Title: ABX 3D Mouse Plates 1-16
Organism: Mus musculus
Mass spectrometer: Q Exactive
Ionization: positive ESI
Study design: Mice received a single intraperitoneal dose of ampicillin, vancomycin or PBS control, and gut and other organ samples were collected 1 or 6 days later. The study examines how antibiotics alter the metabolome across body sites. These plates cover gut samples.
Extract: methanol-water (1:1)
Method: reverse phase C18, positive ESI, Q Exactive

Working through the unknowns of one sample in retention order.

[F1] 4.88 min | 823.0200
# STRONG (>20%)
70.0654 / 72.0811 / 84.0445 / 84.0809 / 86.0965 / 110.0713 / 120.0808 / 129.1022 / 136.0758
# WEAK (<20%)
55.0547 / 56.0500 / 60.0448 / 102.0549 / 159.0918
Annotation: Small ions: 159.0918 C10H11N2+, 136.0758 C8H10NO+, 129.1022 C6H13N2O+, 120.0808 C8H10N+, 110.0713 C5H8N3+, 102.0549 C4H8NO2+, 86.0965 C5H12N+, 84.0809 C5H10N+, 84.0445 C4H6NO+, 72.0811 C4H10N+, 70.0654 C4H8N+, 60.0448 C2H6NO+, 56.0500 C3H6N+, 55.0547 C4H7+. No confident formula. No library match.

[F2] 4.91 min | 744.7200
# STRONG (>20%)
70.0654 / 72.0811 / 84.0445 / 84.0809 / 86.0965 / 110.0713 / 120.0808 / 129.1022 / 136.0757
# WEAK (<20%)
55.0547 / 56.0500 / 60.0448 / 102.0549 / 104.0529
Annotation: Small ions: 136.0757 C8H10NO+, 129.1022 C6H13N2O+, 120.0808 C8H10N+, 110.0713 C5H8N3+, 102.0549 C4H8NO2+, 86.0965 C5H12N+, 84.0809 C5H10N+, 84.0445 C4H6NO+, 72.0811 C4H10N+, 70.0654 C4H8N+, 60.0448 C2H6NO+, 56.0500 C3H6N+, 55.0547 C4H7+. No confident formula. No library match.

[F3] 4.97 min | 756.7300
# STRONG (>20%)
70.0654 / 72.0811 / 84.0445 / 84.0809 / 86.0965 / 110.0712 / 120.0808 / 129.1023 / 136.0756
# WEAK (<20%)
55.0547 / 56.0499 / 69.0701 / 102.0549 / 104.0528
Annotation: Small ions: 136.0756 C8H10NO+, 129.1023 C6H13N2O+, 120.0808 C8H10N+, 110.0712 C5H8N3+, 102.0549 C4H8NO2+, 86.0965 C5H12N+, 84.0809 C5H10N+, 84.0445 C4H6NO+, 72.0811 C4H10N+, 70.0654 C4H8N+, 69.0701 C5H9+, 56.0499 C3H6N+, 55.0547 C4H7+. No confident formula. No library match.

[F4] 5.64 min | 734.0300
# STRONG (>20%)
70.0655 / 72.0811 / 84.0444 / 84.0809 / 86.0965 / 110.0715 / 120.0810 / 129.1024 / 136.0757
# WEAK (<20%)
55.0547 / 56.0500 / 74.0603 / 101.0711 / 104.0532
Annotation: Small ions: 136.0757 C8H10NO+, 129.1024 C6H13N2O+, 120.0810 C8H10N+, 110.0715 C5H8N3+, 101.0711 C4H9N2O+, 86.0965 C5H12N+, 84.0809 C5H10N+, 84.0444 C4H6NO+, 74.0603 C3H8NO+, 72.0811 C4H10N+, 70.0655 C4H8N+, 56.0500 C3H6N+, 55.0547 C4H7+. No confident formula. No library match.

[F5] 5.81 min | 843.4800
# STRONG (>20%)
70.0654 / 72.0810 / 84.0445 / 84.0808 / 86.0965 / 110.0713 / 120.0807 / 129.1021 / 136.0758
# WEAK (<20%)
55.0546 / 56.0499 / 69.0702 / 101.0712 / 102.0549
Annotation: Small ions: 136.0758 C8H10NO+, 129.1021 C6H13N2O+, 120.0807 C8H10N+, 110.0713 C5H8N3+, 102.0549 C4H8NO2+, 101.0712 C4H9N2O+, 86.0965 C5H12N+, 84.0808 C5H10N+, 84.0445 C4H6NO+, 72.0810 C4H10N+, 70.0654 C4H8N+, 69.0702 C5H9+, 56.0499 C3H6N+, 55.0546 C4H7+. No confident formula. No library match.

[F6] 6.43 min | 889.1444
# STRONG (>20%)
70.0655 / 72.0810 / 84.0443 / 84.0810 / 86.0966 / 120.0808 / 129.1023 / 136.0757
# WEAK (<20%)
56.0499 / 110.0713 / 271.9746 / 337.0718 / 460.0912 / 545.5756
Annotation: Small ions: 136.0757 C8H10NO+, 129.1023 C6H13N2O+, 120.0808 C8H10N+, 110.0713 C5H8N3+, 86.0966 C5H12N+, 84.0810 C5H10N+, 84.0443 C4H6NO+, 72.0810 C4H10N+, 70.0655 C4H8N+, 56.0499 C3H6N+. No confident formula. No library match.

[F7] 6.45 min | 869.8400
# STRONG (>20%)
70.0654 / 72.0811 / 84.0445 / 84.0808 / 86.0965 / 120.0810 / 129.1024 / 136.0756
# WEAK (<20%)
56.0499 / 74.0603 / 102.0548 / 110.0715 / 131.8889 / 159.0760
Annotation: Small ions: 159.0760 C6H11N2O3+, 136.0756 C8H10NO+, 129.1024 C6H13N2O+, 120.0810 C8H10N+, 110.0715 C5H8N3+, 102.0548 C4H8NO2+, 86.0965 C5H12N+, 84.0808 C5H10N+, 84.0445 C4H6NO+, 74.0603 C3H8NO+, 72.0811 C4H10N+, 70.0654 C4H8N+, 56.0499 C3H6N+. No confident formula. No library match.

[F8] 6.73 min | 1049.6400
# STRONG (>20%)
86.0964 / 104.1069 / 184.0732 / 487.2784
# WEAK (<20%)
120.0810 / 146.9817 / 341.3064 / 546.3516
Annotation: Tentative composition C49H99N2O17P2+.
Assigned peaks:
  86.0964 = C5H12N+
  104.1069 = C5H14NO+
  120.0810 = C8H10N+
  184.0732 = C5H15NO4P+
  487.2784 = C20H44N2O9P+

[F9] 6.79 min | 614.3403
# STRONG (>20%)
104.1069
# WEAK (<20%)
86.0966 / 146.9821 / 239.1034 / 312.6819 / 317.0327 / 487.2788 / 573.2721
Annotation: Small ions: 104.1069 C5H14NO+, 86.0966 C5H12N+. No confident formula. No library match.

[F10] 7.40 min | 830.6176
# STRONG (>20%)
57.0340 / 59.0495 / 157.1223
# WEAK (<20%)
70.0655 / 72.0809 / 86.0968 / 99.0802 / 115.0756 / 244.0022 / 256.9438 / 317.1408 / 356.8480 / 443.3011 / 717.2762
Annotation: Likely formula C42H84O14 ([M+NH4]+, ion C42H88NO14+).
Possible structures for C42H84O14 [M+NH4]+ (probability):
  C=CCOC(C)COC(C)COC(C)COC(C)COC(C)COC(C)COC(C)COC(C)COC(C)COC(C)COC(C)COC(C)COC(C)CO (in silico) (15%)
  C=CCOCC(C)OCC(C)OCC(C)OCC(C)OCC(C)OCC(C)OCC(C)OCC(C)OCC(C)OCC(C)OCC(C)OCC(C)OCC(C)O (in silico) (6%)
  other (79%)
Assigned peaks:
  57.0340 = C3H5O+
  59.0495 = C3H7O+
  99.0802 = C6H11O+
  115.0756 = C6H11O2+
  157.1223 = C9H17O2+
  443.3011 = C24H43O7+

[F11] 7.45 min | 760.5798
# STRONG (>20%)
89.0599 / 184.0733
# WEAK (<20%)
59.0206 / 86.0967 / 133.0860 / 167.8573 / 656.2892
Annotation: Small ions: 133.0860 C6H13O3+, 89.0599 C4H9O2+, 86.0967 C5H12N+. No confident formula. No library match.

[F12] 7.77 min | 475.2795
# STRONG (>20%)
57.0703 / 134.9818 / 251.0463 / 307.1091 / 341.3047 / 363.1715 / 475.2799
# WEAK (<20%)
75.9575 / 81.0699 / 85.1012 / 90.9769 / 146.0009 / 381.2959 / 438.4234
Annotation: Tentative composition C22H45NaO7P+.

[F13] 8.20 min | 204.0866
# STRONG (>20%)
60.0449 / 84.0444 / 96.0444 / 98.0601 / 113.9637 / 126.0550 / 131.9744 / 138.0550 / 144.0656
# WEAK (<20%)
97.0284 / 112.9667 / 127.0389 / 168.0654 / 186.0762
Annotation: Tentatively N-acetylglucosamine, CC(=O)NC1C(O)OC(CO)C(O)C1O (C8H15NO6, [M+H-H2O]+). Class: Organooxygen compounds.
Possible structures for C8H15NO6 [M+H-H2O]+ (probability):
  N-acetylglucosamine, CC(=O)NC1C(O)OC(CO)C(O)C1O (66%)
  N-Acetyl-D-Mannosamine, CC(=O)NC(C=O)C(O)C(O)C(O)CO (5%)
  other (29%)
Assigned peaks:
  60.0449 = C2H6NO+
  84.0444 = C4H6NO+
  96.0444 = C5H6NO+
  97.0284 = C5H5O2+
  98.0601 = C5H8NO+
  126.0550 = C6H8NO2+ loss of C2H6O3
  127.0389 = C6H7O3+ loss of C2H7NO2
  138.0550 = C7H8NO2+ loss of CH6O3
  144.0656 = C6H10NO3+ loss of C2H4O2
  168.0654 = C8H10NO3+ loss of 2 H2O
  186.0762 = C8H12NO4+ loss of H2O

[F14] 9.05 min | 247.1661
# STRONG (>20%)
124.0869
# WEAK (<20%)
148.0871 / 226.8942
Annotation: Composition C12H19N6+; not identified further. A better scan would help confirm this.
Assigned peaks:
  124.0869 = C6H10N3+
  148.0871 = C8H10N3+ loss of C4H9N3

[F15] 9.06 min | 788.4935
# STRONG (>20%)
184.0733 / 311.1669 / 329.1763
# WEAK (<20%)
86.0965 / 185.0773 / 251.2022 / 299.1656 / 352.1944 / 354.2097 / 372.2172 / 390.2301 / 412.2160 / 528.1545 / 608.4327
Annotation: Mass differences fit C6H12O6 to 608.4327. Small ions: 86.0965 C5H12N+. No confident formula. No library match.
